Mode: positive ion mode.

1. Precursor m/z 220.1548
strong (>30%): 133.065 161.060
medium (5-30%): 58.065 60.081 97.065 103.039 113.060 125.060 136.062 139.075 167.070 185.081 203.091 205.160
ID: Ion formula probably C10H22NO4+. Retention 145 s.

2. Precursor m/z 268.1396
strong (>30%): 85.029 [C4H5O2+] 161.081 [C7H13O4+]
medium (5-30%): 59.049 [C3H7O+] 71.049 [C4H7O+] 83.049 [C5H7O+] 85.065 [C5H9O+] 87.044 [C4H7O2+] 99.044 [C5H7O2+] 101.060 [C5H9O2+] 111.044 [C6H7O2+] 117.054 [C5H9O3+] 129.055 [C6H9O3+] 143.070 [C7H11O3+]
weak (<5%): 77.060 [C3H9O2+]
ID: Likely formula C10H18O7 ([M+NH4]+, ion C10H22NO7+). Estimated probability 0.77. Retention 144 s.

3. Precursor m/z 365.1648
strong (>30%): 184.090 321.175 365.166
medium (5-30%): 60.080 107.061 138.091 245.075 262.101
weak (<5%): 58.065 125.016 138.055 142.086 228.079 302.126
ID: Precursor loses CO2 to 321.175. By mass alone: 107.061 C6H7N2+, 60.080 C3H10N+. Ranked ion formulas (unconfirmed): C17H25N4O3S+, score 0.17. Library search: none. Retention 146 s.

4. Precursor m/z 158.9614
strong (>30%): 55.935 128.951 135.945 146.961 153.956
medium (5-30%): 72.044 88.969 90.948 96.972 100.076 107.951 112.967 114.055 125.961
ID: Reads as inorganic or metal-containing ion. Estimated probability 0.80. Retention 110 s.

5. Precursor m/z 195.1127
strong (>30%): 89.060 136.076 [C8H10NO+ (loss of C2H5NO)] 195.112 [C10H15N2O2+ (precursor)]
medium (5-30%): 100.076 [C5H10NO+ (loss of C5H5NO)] 106.999 109.959 133.086 135.092 [C8H11N2+ (loss of C2H4O2)] 136.047 139.086 [C7H11N2O+ (loss of C3H4O)] 147.059 151.086 [C8H11N2O+ (loss of C2H4O)] 153.102 [C8H13N2O+ (loss of C2H2O)] 153.948
ID: Likely formula C10H14N2O2 ([M+H]+, ion C10H15N2O2+). Estimated probability 0.84. Retention 149 s.

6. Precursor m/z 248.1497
strong (>30%): 110.060 [C6H8NO+] 125.060 [C7H9O2+] 142.050 142.086 [C7H12NO2+] 152.071 [C8H10NO2+ (loss of C3H12O3)] 184.097 [C9H14NO3+ (loss of C2H8O2)] 203.073 224.928
medium (5-30%): 59.049 [C3H7O+] 83.049 [C5H7O+] 100.076 [C5H10NO+] 124.076 [C7H10NO+] 195.065 213.076
ID: Likely formula C11H21NO5 ([M+H]+, ion C11H22NO5+). Estimated probability 0.79. Retention 134 s.
Structure candidates for C11H21NO5 [M+H]+, most likely first: N-[2,5-dimethoxy-6-(methoxymethyl)oxan-3-yl]acetamide, COCC1OC(OC)C(NC(C)=O)CC1OC (0.29); ethyl 3,4,4-trimethoxypiperidine-1-carboxylate, CCOC(=O)N1CCC(OC)(OC)C(OC)C1 (0.16); other (0.55)

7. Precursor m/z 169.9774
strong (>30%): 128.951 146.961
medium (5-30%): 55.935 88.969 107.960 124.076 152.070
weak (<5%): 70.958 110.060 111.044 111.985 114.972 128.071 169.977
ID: Reads as inorganic or metal-containing ion. Estimated probability 0.80. Retention 132 s.

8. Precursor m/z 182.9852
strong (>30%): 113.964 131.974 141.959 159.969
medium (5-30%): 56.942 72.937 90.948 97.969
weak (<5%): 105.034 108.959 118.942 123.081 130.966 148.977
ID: Reads as inorganic or metal-containing ion. Estimated probability 0.80. Retention 125 s.

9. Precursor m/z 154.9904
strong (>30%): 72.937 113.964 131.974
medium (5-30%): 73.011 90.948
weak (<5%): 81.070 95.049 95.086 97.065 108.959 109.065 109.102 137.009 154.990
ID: Reads as inorganic or metal-containing ion. Estimated probability 0.80. Retention 132 s.

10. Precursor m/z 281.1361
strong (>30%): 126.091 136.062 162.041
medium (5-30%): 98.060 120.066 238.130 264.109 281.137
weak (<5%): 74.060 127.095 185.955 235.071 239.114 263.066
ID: By mass alone: 120.066 C4H10NO3+. No formula scored well. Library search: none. Retention 149 s.

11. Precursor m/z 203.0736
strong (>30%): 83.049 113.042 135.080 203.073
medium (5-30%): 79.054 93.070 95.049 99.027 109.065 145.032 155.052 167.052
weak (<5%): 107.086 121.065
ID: Ranked ion formulas (unconfirmed): C9H15O3S+, score 0.85. Assuming C9H15O3S+: peaks explained: 167.052 C9H11OS+, 155.052 C8H11OS+, 145.032 C6H9O2S+, 135.080 C9H11O+, 121.065 C8H9O+, 113.042 C6H9S+, 109.065 C7H9O+, 107.086 C8H11+, 99.027 C5H7S+, 95.049 C6H7O+, 93.070 C7H9+, 83.049 C5H7O+, 79.054 C6H7+. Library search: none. Retention 130 s.

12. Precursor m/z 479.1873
strong (>30%): 138.055 [C7H8NO2+] 168.066 [C8H10NO3+] 186.076 [C8H12NO4+] 204.087 [C8H14NO5+]
medium (5-30%): 126.055 [C6H8NO2+] 144.066 [C6H10NO3+]
weak (<5%): 84.045 96.045 97.029 98.060 [C5H8NO+] 109.029 127.039 276.109 [C11H18NO7+]
ID: Likely (NAG)(NAM)-None, CC(=O)NC1C(OC2C(CO)OC(O)C(NC(C)=O)C2OC(C)C(=O)O)OC(CO)C(O)C1O or a close isomer (C19H32N2O13, [M+H-H2O]+). Likely class: Organooxygen compounds. Estimated probability 0.82. Retention 147 s.
Structure candidates, most likely first: (NAG)(NAM)-None, CC(=O)NC1C(OC2C(CO)OC(O)C(NC(C)=O)C2OC(C)C(=O)O)OC(CO)C(O)C1O as [M+H-H2O]+ (0.48); (NAG)(anNAM)-None, CC(=O)NC1C(OC2C3COC(O3)C(NC(C)=O)C2OC(C)C(=O)O)OC(CO)C(O)C1O as [M+H]+ (0.07); beta-MurNAc-(1->4)-GlcpNAc, CC(=O)NC1C(O)OC(CO)C(OC2OC(CO)C(O)C(OC(C)C(=O)O)C2NC(C)=O)C1O as [M+H-H2O]+ (0.07); CC(=O)NC1C(OC(=O)C(C)OC2C(O)C(CO)OC(O)C2NC(C)=O)OC(CO)C(O)C1O as [M+H-H2O]+ (0.03); other (0.35)

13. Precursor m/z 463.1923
strong (>30%): 170.081 [C8H12NO3+] 188.092 [C8H14NO4+]
medium (5-30%): 60.045 [C2H6NO+] 83.049 [C5H7O+] 84.045 [C4H6NO+] 110.060 [C6H8NO+] 111.044 [C6H7O2+] 126.055 [C6H8NO2+] 128.071 [C6H10NO2+]
weak (<5%): 82.065 98.060 138.055 152.071 [C8H10NO2+] 360.025
ID: Ion formula probably C19H31N2O11+. Estimated probability 0.89. Retention 149 s.

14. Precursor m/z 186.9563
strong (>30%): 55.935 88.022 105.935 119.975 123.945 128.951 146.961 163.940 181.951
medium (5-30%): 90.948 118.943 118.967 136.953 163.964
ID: Reads as inorganic or metal-containing ion. Estimated probability 0.80. Retention 121 s.

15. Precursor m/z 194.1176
strong (>30%): 135.044 [C8H7O2+ (loss of C3H9N)] 194.117 [C11H16NO2+ (precursor)]
medium (5-30%): 58.065 [C3H8N+]
weak (<5%): 107.049 108.961 176.070
ID: [M]+ of C11H16NO2; a weak lead is (4-carboxyphenyl)methyl-trimethylazanium, C[N+](C)(C)Cc1ccc(C(=O)O)cc1 or something close to it. Estimated probability 0.52. Retention 138 s.
Structure candidates for C11H16NO2 [M]+, most likely first: (4-carboxyphenyl)methyl-trimethylazanium, C[N+](C)(C)Cc1ccc(C(=O)O)cc1 (0.35); (3-carboxyphenyl)methyl-trimethylazanium, C[N+](C)(C)Cc1cccc(C(=O)O)c1 (0.06); other (0.59)

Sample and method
Species named by the depositors: Cyanobacteria
Mass spectrometer: Q Exactive
Study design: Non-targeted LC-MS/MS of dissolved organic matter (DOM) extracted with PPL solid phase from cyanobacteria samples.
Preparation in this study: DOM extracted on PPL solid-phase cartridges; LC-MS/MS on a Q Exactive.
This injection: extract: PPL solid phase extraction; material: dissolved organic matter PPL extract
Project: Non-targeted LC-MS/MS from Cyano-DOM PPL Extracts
